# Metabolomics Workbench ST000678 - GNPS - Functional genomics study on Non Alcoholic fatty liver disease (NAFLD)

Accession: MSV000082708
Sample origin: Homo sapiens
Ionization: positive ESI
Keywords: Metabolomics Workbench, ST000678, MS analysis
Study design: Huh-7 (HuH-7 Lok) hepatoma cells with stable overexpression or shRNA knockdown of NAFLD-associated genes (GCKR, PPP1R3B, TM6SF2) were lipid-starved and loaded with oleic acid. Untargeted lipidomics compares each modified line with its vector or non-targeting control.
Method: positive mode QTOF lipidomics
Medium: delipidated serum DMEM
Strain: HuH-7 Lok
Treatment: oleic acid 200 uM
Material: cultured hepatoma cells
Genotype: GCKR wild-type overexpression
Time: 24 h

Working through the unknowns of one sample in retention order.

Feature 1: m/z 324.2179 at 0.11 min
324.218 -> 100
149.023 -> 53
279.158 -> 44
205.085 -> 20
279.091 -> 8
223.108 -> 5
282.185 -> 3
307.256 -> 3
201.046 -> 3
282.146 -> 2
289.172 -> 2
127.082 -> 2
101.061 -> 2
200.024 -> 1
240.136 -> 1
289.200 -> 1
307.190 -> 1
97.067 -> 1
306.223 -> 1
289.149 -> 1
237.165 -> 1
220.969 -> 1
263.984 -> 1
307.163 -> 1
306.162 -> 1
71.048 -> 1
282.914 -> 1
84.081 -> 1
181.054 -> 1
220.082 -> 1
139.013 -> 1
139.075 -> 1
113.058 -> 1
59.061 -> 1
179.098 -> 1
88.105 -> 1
Neutral losses: C2H7N to 279.158. Ranked ion formulas (unconfirmed): C18H30NO4+ (38% of fragment height). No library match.

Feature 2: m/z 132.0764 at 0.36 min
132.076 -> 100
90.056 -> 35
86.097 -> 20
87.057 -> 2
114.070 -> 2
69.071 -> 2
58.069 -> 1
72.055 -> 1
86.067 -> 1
Tentative composition C4H10N3O2+. A better scan would help confirm this.

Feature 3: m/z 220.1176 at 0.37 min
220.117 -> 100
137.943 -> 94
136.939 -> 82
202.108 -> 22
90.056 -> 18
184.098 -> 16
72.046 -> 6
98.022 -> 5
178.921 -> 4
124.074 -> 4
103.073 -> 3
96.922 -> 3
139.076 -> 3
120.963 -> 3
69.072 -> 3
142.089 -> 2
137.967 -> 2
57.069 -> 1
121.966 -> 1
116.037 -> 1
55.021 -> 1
The ion is C9H18NO5+.

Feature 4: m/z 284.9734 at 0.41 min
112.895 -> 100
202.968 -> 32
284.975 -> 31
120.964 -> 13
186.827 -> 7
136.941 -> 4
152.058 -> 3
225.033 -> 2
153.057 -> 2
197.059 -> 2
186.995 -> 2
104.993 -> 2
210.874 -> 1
Likely inorganic or metal-containing ion. (p = 0.80)

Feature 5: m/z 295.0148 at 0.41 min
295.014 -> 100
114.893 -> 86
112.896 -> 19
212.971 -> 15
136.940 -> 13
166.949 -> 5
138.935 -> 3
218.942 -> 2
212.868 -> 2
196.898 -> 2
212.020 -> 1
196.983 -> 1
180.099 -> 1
Likely inorganic or metal-containing ion. (p = 0.80)

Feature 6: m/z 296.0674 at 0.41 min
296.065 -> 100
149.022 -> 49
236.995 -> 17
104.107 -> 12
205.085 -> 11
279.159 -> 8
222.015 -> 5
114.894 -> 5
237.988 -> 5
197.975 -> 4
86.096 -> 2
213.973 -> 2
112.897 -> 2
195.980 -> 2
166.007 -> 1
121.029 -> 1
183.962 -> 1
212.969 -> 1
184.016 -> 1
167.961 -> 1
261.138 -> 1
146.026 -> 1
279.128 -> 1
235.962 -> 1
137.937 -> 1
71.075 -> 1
Tentative composition C8H20KNO6P+.

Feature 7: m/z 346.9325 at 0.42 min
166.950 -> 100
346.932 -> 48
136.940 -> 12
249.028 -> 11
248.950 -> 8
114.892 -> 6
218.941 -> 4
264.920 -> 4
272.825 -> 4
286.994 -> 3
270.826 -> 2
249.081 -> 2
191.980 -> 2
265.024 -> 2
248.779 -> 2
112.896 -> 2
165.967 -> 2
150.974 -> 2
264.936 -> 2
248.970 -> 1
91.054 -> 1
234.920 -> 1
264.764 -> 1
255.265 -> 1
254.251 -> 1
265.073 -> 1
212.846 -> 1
Likely inorganic or metal-containing ion. (p = 0.80)

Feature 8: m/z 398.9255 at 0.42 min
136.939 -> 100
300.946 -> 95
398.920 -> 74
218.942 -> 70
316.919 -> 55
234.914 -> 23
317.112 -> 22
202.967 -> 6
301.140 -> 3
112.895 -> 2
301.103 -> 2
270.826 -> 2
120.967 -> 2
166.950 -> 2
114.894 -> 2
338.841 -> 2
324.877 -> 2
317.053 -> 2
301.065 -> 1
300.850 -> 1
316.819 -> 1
Likely inorganic or metal-containing ion. (p = 0.80)

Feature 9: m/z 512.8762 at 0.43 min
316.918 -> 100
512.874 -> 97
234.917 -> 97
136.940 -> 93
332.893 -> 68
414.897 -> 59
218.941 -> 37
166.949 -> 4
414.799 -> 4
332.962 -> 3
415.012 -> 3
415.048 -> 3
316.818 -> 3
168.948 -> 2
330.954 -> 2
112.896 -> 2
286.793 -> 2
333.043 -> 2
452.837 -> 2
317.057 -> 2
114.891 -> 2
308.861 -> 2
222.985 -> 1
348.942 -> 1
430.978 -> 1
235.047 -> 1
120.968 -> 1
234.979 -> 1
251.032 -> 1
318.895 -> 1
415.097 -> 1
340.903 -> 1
Likely inorganic or metal-containing ion. (p = 0.80)

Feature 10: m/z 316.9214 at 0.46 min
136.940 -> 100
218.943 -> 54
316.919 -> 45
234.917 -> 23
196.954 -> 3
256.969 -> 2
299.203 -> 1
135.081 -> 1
Probably not a sample metabolite as such: salt cluster ion, C4H9O8PNaK2+. (p = 0.97)

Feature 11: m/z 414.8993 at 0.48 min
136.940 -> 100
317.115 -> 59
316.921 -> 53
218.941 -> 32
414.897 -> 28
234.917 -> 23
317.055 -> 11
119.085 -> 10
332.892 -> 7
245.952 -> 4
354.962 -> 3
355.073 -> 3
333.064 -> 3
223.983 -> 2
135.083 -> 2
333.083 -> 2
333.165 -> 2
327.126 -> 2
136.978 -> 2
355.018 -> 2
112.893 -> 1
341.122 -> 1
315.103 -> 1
Likely inorganic or metal-containing ion. (p = 0.80)

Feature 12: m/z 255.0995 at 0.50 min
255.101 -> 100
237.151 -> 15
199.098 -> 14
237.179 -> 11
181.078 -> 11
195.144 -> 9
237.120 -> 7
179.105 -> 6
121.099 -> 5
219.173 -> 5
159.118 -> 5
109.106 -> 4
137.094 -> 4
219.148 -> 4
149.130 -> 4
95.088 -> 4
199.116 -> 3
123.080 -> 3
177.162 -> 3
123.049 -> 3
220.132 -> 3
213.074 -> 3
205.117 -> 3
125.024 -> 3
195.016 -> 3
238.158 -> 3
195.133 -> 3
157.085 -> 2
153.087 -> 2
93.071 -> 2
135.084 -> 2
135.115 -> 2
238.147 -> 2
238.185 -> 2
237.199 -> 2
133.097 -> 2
Tentative composition C14H16NaO3+. This spectrum alone may not be enough to confirm it.

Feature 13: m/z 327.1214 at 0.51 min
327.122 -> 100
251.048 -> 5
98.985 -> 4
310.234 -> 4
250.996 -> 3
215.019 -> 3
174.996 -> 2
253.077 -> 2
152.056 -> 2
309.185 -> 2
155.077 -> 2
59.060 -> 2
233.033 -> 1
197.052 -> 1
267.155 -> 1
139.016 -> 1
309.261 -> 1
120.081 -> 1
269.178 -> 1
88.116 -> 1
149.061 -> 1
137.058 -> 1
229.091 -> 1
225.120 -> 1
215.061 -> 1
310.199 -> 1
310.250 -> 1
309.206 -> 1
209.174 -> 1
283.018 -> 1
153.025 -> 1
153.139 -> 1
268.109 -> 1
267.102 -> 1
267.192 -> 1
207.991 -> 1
Small ions: 153.139 C9H17N2+, 120.081 C8H10N+, 59.060 C2H7N2+. No confident formula. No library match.

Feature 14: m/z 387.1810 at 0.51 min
387.181 -> 100 (C22H27O6+ (precursor))
105.070 -> 63 (C8H9+)
121.064 -> 10 (C8H9O+)
267.123 -> 4 (C14H19O5+ (C8H8O lost))
281.100 -> 3 (C14H17O6+ (C8H10 lost))
119.049 -> 2
369.169 -> 2
147.063 -> 2
129.052 -> 1
79.056 -> 1
263.093 -> 1
93.070 -> 1
69.035 -> 1
103.053 -> 1
77.039 -> 1
111.041 -> 1
351.309 -> 1
305.166 -> 1
352.271 -> 1
265.109 -> 1
313.116 -> 1
201.933 -> 1
Ion C22H27O6+, likely [M+H]+ of C22H26O6; structure open. (p = 0.90).
Possible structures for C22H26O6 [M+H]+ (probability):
  Cc1ccc(C2OC3COC(c4ccc(C)cc4)OC3C(C(O)CO)O2)cc1, p=0.51
  Cc1ccc(C2OCC(C3OC(c4ccc(C)cc4)OC3C(O)CO)O2)cc1, p=0.05
  Cc1ccc(C2OCC(C(O)C(O)C3COC(c4ccc(C)cc4)O3)O2)cc1, p=0.04
  not listed, p=0.40

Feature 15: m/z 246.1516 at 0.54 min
246.152 -> 100 (C12H24NO2S+ (precursor))
229.126 -> 31 (C12H21O2S+ (NH3 lost))
200.146 -> 10 (C11H22NS+ (CH2O2 lost))
142.159 -> 10 (C9H20N+ (C3H4O2S lost))
81.070 -> 3 (C6H9+ (C6H15NO2S lost))
58.997 -> 3
211.168 -> 2
211.135 -> 2
87.026 -> 2 (C4H7S+ (C8H17NO2 lost))
55.056 -> 2
69.071 -> 2
123.117 -> 2 (C9H15+ (C3H9NO2S lost))
86.990 -> 2 (C3H3OS+ (C9H21NO lost))
67.055 -> 2
157.103 -> 2
83.088 -> 1
186.007 -> 1
193.160 -> 1
76.020 -> 1
197.115 -> 1
145.053 -> 1
116.054 -> 1
175.144 -> 1
105.002 -> 1
101.042 -> 1
103.005 -> 1
95.083 -> 1
229.088 -> 1
123.079 -> 1
107.085 -> 1
109.100 -> 1
88.041 -> 1
183.121 -> 1
169.118 -> 1
84.996 -> 1
115.073 -> 1
[M+H]+ of C12H23NO2S; best candidate, uncertain: 2-octyl-1,3-thiazolidine-4-carboxylic acid, CCCCCCCCC1NC(C(=O)O)CS1. (p = 0.68).
Possible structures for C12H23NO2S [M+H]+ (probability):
  2-octyl-1,3-thiazolidine-4-carboxylic acid, CCCCCCCCC1NC(C(=O)O)CS1, p=0.68
  not listed, p=0.32

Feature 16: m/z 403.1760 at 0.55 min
283.118 -> 100 (C14H19O6+ (C8H8O lost))
119.048 -> 94 (C8H7O+)
385.174 -> 52
265.109 -> 32
152.104 -> 18
387.187 -> 18
373.094 -> 16
320.935 -> 13
387.171 -> 13
224.105 -> 12 (C12H16O4+•)
267.131 -> 11
386.252 -> 9
367.157 -> 9
249.109 -> 9
385.246 -> 8
105.034 -> 8 (C7H5O+)
91.056 -> 7
147.064 -> 6 (C6H11O4+)
59.062 -> 6
326.218 -> 6
129.054 -> 6 (C6H9O3+)
386.303 -> 6
343.163 -> 5
350.290 -> 5
137.060 -> 4 (C8H9O2+)
325.215 -> 4
386.211 -> 4
368.202 -> 4
321.130 -> 4
305.117 -> 4
111.044 -> 4
224.121 -> 4
136.935 -> 3
157.096 -> 3
321.086 -> 3
120.057 -> 3
Tentative composition C22H27O7+. A better scan would help confirm this. (p = 0.75)
